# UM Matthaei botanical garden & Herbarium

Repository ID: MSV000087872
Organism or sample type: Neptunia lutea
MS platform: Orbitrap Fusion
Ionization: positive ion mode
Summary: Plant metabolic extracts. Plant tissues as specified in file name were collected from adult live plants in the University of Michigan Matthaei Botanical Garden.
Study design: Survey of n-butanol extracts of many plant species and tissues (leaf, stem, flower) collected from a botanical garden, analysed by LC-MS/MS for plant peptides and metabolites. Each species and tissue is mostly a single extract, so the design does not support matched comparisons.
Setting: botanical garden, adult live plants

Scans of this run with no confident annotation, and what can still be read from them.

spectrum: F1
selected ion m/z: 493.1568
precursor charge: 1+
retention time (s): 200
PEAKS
- [289.070, 100]
- [301.070, 91]
- [325.096, 88]
- [247.060, 83] C13H11O5+
- [331.081, 79] C17H15O7+
- [343.081, 77] C18H15O7+
- [277.070, 75]
- [313.070, 66] C17H13O6+
- [391.103, 65] C19H19O9+
- [259.060, 63] C14H11O5+
- [307.081, 55]
- [361.092, 50] C18H17O8+
- [319.081, 47]
- [235.060, 47] C12H11O5+
- [223.060, 43] C11H11O5+
- [355.083, 43]
- [373.092, 42] C19H17O8+
- [379.103, 28] C18H19O9+
- [337.094, 27]
- [403.102, 25] C20H19O9+ (H10O5 lost)
- [205.049, 22] C11H9O4+
- [421.112, 22] C20H21O10+ (H8O4 lost)
- [331.044, 22]
- [439.124, 20] C20H23O11+ (3 H2O lost)
- [217.050, 20] C12H9O4+
- [385.091, 18]
- [271.060, 16] C15H11O5+
- [193.050, 15] C10H9O4+
- [211.060, 15] C10H11O5+
- [85.029, 12] C4H5O2+
- [367.081, 12]
- [283.061, 10]
- [153.993, 8]
- [457.130, 7]
- [287.057, 7]
- [273.076, 7]
Interpretation: C20H29O14+; most likely C20H28O14 as [M+H]+. No structure assigned. Confidence 0.98.
Ranked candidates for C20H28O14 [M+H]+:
CC(=O)c1c(O)c(C2OC(CO)C(O)C(O)C2O)c(O)c(C2OC(CO)C(O)C(O)C2O)c1O (49%)
something else (51%)

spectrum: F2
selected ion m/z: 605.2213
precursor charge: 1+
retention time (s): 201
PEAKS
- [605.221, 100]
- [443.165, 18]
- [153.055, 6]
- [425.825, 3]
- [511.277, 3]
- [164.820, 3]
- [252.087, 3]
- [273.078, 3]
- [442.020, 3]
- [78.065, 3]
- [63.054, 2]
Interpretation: Ion formula C28H38NaO13+; adduct and structure open. This scan alone may not settle the call.

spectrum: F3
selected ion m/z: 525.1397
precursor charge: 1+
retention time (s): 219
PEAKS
- [327.050, 100] C17H11O7+
- [405.082, 31] C19H17O10+
- [447.107, 28] C25H19O8+ (C2H6O3 lost)
- [369.059, 9] C19H13O8+
- [387.072, 7] C19H15O9+
- [285.037, 6]
- [297.186, 5]
- [414.071, 5]
- [82.928, 5]
- [339.053, 5]
- [381.116, 4]
- [279.224, 4]
- [298.299, 4]
- [154.879, 4]
- [383.912, 4]
- [129.111, 4]
- [59.953, 3]
- [62.946, 3]
Interpretation: Tentatively O=c1c2cc(O)c(O)cc2oc2cc(O)c(C3OC(CO)C(O)C(O)C3OC=Cc3ccccc3)c(O)c12 (C27H24O11, [M+H]+). Class: Benzopyrans. Confidence 0.66.
Ranked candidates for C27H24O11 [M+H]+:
O=c1c2cc(O)c(O)cc2oc2cc(O)c(C3OC(CO)C(O)C(O)C3OC=Cc3ccccc3)c(O)c12 (66%)
something else (34%)

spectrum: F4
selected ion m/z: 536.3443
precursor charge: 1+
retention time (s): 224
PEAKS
- [356.280, 100] C20H38NO4+
- [374.289, 66] C20H40NO5+
- [338.268, 51] C20H36NO3+
- [536.346, 40] C26H50NO10+ precursor
- [320.259, 19]
- [518.332, 18] C26H48NO9+ (H2O lost)
- [251.091, 17] C13H15O5+
- [123.117, 11] C9H15+
- [177.055, 9] C10H9O3+
- [302.246, 8]
- [299.062, 8]
- [315.049, 7]
- [180.826, 6]
- [85.029, 6] C4H5O2+
- [398.287, 6]
- [426.956, 6]
- [534.050, 6]
- [109.101, 5] C8H13+
- [60.056, 5]
- [62.935, 4]
Interpretation: Tentative composition C26H50NO10+. Confidence 0.61.

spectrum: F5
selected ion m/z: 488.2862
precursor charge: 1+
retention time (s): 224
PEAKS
- [308.222, 100] C18H30NO3+
- [326.232, 71] C18H32NO4+
- [290.211, 37] C18H28NO2+
- [488.284, 15] C24H42NO9+ precursor
- [208.097, 8] C11H14NO3+
- [263.102, 4]
- [470.193, 3]
- [177.054, 3]
- [356.020, 3]
- [222.089, 3]
- [268.292, 3]
- [100.930, 3]
- [118.130, 3]
- [90.107, 2]
- [132.019, 2]
- [166.025, 2]
- [97.863, 2]
Interpretation: Tentative composition C24H42NO9+. Confidence 0.63.
Ranked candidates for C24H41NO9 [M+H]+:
O=C1CCCC=C1CCCCCCCC1NC(CO)C(O)C1OC1OC(CO)C(O)C(O)C1O (13%)
something else (87%)

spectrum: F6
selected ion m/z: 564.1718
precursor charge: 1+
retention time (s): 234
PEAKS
- [402.118, 100] C20H20NO8+
- [385.091, 41] C20H17O8+
- [384.107, 12] C20H18NO7+
- [85.029, 5] C4H5O2+
- [91.039, 4] C3H7O3+
- [127.039, 2]
- [97.028, 2]
- [61.029, 2]
- [564.166, 2] C26H30NO13+ precursor
- [333.057, 1]
- [373.090, 1]
- [145.050, 1]
- [492.287, 1]
- [175.166, 1]
Interpretation: Tentative composition C26H30NO13+. Confidence 0.79.

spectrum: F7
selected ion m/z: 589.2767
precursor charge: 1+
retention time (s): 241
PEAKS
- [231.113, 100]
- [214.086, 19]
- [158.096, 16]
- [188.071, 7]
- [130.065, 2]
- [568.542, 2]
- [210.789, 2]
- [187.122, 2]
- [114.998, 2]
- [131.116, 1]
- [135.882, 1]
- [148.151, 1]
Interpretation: Tentative formulas, best first: C30H41N2O10+ 0.09. By mass alone: 158.096 C11H12N+.

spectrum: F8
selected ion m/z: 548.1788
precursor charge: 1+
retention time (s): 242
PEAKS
- [386.123, 100] C20H20NO7+
- [369.096, 33] C20H17O7+
- [368.113, 11] C20H18NO6+
- [91.039, 5] C3H7O3+
- [85.029, 4] C4H5O2+
- [61.029, 4]
- [97.029, 3]
- [548.180, 2] C26H30NO12+ precursor
- [127.039, 2]
- [336.407, 1]
- [145.050, 1]
- [73.029, 1]
Interpretation: Tentative composition C26H30NO12+. This scan alone may not settle the call. Confidence 0.73.

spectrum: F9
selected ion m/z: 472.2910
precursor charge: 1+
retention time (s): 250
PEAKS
- [310.237, 100] C18H32NO3+
- [472.290, 71] C24H42NO8+ precursor
- [292.227, 47] C18H30NO2+
- [265.118, 7]
- [85.029, 5] C4H5O2+
- [317.113, 4]
- [121.065, 4]
- [454.281, 3]
- [269.129, 3]
- [331.127, 3]
- [170.081, 2]
- [127.039, 2]
- [208.096, 2]
- [292.194, 2]
- [290.102, 2]
- [69.034, 2]
- [128.070, 2]
- [311.005, 2]
- [130.086, 2]
- [207.065, 2]
- [163.039, 1]
- [432.479, 1]
- [145.050, 1]
- [189.091, 1]
- [219.162, 1]
Interpretation: C24H42NO8+; most likely C24H41NO8 as [M+H]+. No structure assigned. Confidence 0.87.

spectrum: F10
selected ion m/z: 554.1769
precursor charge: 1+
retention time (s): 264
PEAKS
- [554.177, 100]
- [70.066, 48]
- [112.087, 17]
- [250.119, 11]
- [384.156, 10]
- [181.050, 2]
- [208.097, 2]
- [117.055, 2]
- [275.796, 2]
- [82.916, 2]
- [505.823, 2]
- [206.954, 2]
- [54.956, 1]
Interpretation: Tentative formulas, best first: C27H28N3O10+ 0.10. By mass alone: 70.066 C4H8N+. Possible markers: 70.066 (proline immonium).

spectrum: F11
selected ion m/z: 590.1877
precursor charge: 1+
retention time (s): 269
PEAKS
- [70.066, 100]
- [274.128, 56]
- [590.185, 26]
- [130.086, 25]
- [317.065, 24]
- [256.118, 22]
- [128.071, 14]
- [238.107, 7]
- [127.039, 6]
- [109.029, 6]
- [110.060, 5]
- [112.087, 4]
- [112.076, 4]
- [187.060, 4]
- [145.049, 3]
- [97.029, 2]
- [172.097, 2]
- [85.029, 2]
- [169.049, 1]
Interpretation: Tentative formulas, best first: C28H32NO13+ 0.76. If C28H32NO13+: peaks explained: 317.065 C16H13O7+, 274.128 C12H20NO6+, 256.118 C12H18NO5+, 238.107 C12H16NO4+, 187.060 C8H11O5+, 127.039 C6H7O3+, 109.029 C6H5O2+.

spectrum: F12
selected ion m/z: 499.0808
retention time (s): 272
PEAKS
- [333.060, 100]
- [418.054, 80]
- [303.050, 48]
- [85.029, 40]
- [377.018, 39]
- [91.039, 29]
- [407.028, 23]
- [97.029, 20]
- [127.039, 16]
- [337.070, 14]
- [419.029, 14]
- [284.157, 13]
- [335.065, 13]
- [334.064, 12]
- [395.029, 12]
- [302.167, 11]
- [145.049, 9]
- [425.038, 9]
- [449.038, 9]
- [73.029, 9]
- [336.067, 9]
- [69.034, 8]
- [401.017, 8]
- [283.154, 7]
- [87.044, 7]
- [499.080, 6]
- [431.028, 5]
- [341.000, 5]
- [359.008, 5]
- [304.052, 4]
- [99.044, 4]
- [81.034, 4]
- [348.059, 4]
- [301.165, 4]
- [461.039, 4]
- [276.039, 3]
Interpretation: By mass alone: 127.039 C6H7O3+, 97.029 C5H5O2+, 91.039 C3H7O3+, 87.044 C4H7O2+, 85.029 C4H5O2+, 73.029 C3H5O2+, 69.034 C4H5O+.

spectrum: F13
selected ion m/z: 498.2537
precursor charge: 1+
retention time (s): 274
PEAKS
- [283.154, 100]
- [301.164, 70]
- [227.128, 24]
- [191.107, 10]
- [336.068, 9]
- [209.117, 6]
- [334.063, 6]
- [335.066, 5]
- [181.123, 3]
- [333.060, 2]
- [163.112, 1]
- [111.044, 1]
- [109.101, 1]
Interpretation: C21H40NO12+; most likely C21H36O12 as [M+NH4]+. No structure assigned. Much of the strong signal is not assigned to this ion.

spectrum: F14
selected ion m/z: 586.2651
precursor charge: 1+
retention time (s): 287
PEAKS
- [329.138, 100] C19H21O5+
- [389.159, 45] C21H25O7+
- [371.149, 38] C21H23O6+
- [357.133, 33] C20H21O6+
- [189.091, 26] C12H13O2+
- [181.049, 26] C9H9O4+
- [339.122, 24] C20H19O5+
- [209.080, 20] C11H13O4+
- [137.060, 13] C8H9O2+
- [217.086, 11] C13H13O3+
- [177.055, 10] C10H9O3+
- [175.075, 10] C11H11O2+
- [167.070, 9] C9H11O3+
- [359.148, 9] C20H23O6+
- [179.070, 8] C10H11O3+
- [327.123, 8] C19H19O5+
- [235.096, 8] C13H15O4+
- [311.126, 8]
- [147.044, 8] C9H7O2+
- [163.075, 8] C10H11O2+
- [221.082, 7] C12H13O4+
- [85.029, 6] C4H5O2+
- [153.055, 5] C8H9O3+
- [281.037, 5]
- [321.114, 5]
- [279.100, 5]
- [82.923, 4]
- [341.143, 4] C13H25O10+
- [195.068, 4]
- [343.150, 4]
- [151.040, 4]
- [490.406, 4]
- [389.906, 4]
- [97.029, 4] C5H5O2+
- [164.014, 4]
- [391.030, 4]
Interpretation: Tentative composition C31H40NO10+. Confidence 0.59.

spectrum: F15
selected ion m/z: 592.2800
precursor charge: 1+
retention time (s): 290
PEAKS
- [247.147, 100]
- [72.081, 60] C4H10N+
- [70.066, 59] C4H8N+
- [275.143, 59]
- [592.279, 49] C28H42N5O7S+ precursor
- [528.282, 34] C27H38N5O6+ (CH4OS lost)
- [183.149, 31] C10H19N2O+
- [374.211, 26]
- [318.144, 23]
- [211.144, 23] C11H19N2O2+
- [310.212, 22] C16H28N3O3+
- [88.076, 20] C4H10NO+
- [346.217, 19]
- [282.181, 13] C14H24N3O3+
- [175.087, 13] C10H11N2O+
- [158.060, 12] C10H8NO+
- [155.118, 12] C8H15N2O+
- [219.076, 11] C11H11N2O3+
- [274.155, 10] C15H20N3O2+
- [185.165, 9] C10H21N2O+
- [345.061, 8]
- [183.113, 8] C9H15N2O2+
- [254.186, 8] C13H24N3O2+
- [431.226, 6]
- [148.042, 6]
- [213.159, 6] C11H21N2O2+
- [202.050, 4]
- [257.129, 3]
- [134.063, 3]
- [386.040, 3]
- [393.184, 3]
- [155.129, 2]
Interpretation: Tentative composition C28H42N5O7S+. Confidence 0.57.

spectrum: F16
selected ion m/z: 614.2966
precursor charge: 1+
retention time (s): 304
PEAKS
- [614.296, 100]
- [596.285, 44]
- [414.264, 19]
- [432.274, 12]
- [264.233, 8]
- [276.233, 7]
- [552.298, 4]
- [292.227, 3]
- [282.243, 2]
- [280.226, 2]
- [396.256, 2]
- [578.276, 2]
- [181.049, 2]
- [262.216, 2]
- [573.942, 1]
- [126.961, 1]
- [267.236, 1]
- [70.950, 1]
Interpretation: Tentative formulas, best first: C33H44NO10+ 0.68; C28H49NNaO10S+ 0.30. If C33H44NO10+: assigned ions: 596.285 C33H42NO9+, 578.276 C33H40NO8+, 552.298 C32H42NO7+, 432.274 C25H38NO5+, 414.264 C25H36NO4+, 396.256 C25H34NO3+, 292.227 C18H30NO2+, 282.243 C17H32NO2+, 276.233 C18H30NO+, 264.233 C17H30NO+. Precursor loses H2O to 596.285.
